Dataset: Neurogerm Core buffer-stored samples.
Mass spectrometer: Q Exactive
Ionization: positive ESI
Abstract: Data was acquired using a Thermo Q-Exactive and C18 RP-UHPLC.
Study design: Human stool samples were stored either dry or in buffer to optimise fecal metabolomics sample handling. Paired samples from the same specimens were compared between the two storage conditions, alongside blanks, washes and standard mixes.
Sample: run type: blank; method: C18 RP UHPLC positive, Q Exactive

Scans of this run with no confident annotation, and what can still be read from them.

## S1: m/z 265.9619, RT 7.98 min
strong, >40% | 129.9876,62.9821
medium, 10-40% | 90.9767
Likely inorganic or metal-containing ion. Confidence 0.80.

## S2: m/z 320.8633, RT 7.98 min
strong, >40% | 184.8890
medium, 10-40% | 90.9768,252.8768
Likely inorganic or metal-containing ion. Confidence 0.80.

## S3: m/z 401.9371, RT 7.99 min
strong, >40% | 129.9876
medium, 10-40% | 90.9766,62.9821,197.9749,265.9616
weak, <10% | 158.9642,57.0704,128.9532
Likely inorganic or metal-containing ion. Confidence 0.80.

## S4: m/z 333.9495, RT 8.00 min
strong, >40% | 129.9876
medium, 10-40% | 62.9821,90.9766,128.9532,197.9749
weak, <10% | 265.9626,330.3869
Likely inorganic or metal-containing ion. Confidence 0.80.

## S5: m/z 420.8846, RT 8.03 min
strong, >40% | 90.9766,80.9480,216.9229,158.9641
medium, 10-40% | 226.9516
Likely inorganic or metal-containing ion. Confidence 0.80.

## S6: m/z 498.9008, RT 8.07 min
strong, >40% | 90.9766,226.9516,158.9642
Probably not a sample metabolite as such: salt cluster ion, C7H3O10F6Na6+. Confidence 0.96.

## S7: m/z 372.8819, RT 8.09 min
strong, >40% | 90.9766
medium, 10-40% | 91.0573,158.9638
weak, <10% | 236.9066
Likely inorganic or metal-containing ion. Confidence 0.80.

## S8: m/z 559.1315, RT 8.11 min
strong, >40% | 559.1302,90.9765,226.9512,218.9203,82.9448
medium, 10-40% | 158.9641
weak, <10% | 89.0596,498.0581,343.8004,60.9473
Unassigned.

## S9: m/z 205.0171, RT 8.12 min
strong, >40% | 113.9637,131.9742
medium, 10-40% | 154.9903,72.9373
Likely inorganic or metal-containing ion. Confidence 0.80.

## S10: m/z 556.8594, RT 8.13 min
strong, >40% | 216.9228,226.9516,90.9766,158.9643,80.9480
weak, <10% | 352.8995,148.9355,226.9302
Likely inorganic or metal-containing ion. Confidence 0.80.

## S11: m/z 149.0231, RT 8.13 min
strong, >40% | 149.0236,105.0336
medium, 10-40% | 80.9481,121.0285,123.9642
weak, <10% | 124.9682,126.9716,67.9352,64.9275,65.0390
Tentative composition C8H5O3+.

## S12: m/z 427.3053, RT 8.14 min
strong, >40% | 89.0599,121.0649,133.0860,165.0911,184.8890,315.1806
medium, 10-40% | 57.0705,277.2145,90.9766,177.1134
[M+H]+ of C24H42O6; best candidate, uncertain: CC(C)(C)CC(C)(C)c1ccc(OCCOCCOCCOCCOCCO)cc1. Class: Benzene and substituted derivatives. Confidence 0.70.
Peaks: 57.0705 C4H9+; 121.0649 C8H9O+; 165.0911 C10H13O2+; 315.1806 C16H27O6+
Chance of each structure for C24H42O6 [M+H]+: CC(C)(C)CC(C)(C)c1ccc(OCCOCCOCCOCCOCCO)cc1 (70%); something else (30%)

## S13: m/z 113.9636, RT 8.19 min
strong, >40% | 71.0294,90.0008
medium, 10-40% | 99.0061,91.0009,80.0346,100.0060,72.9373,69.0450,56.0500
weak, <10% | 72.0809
Probably not a sample metabolite as such: iron adduct ion, FeC2H4NO+. A better scan would help confirm this. Confidence 0.93.

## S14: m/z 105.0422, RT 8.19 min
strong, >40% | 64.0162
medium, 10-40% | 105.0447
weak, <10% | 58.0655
Tentative composition C4H6N2Na+. A better scan would help confirm this. Confidence 0.82.
Peaks: 64.0162 C2H3NNa+ loss of C2H3N

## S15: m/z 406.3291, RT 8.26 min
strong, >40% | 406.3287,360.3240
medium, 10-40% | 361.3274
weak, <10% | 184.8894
Tentative composition C23H45NNaO3+. A better scan would help confirm this. Confidence 0.90.
Peaks: 360.3240 C22H43NNaO+ loss of CH2O2; 406.3287 precursor
Chance of each structure for C23H45NO3 [M+Na]+: Serinolamide A, CCCCCCCCCCCCCC=CCCC(=O)N(C)C(CO)COC (21%); 11-(dodecanoylamino)undecanoic acid, CCCCCCCCCCCC(=O)NCCCCCCCCCCC(=O)O (4%); something else (75%)
